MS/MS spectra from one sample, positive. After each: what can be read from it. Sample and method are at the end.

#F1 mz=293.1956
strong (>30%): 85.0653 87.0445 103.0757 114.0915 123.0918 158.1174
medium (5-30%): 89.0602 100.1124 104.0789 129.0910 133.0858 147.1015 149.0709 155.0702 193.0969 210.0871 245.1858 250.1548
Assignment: Likely formula C14H28O6 ([M+H]+, ion C14H29O6+). Retention 3.0 min.

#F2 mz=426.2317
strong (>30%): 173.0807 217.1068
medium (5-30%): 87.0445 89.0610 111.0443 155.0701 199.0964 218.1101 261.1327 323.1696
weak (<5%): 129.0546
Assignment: Low-mass fragments fit 89.0610 C4H9O2+, 87.0445 C4H7O2+. Formula: undetermined. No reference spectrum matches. Retention 3.0 min.

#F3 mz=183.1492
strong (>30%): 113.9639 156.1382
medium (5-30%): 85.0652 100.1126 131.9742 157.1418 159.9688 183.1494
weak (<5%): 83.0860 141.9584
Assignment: Mass differences fit HCN to 156.1382. Likely formula C10H18N2O ([M+H]+, ion C10H19N2O+). This scan alone may not settle the call. Retention 3.0 min.

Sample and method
Organism or sample type: Homo sapiens
Instrument: Q Exactive
Study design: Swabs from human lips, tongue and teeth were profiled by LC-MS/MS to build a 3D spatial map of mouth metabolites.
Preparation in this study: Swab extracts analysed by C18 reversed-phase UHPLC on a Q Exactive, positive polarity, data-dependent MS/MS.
Method: C18 RP-UHPLC, Q Exactive, positive mode
Material: mouth swab
Dataset: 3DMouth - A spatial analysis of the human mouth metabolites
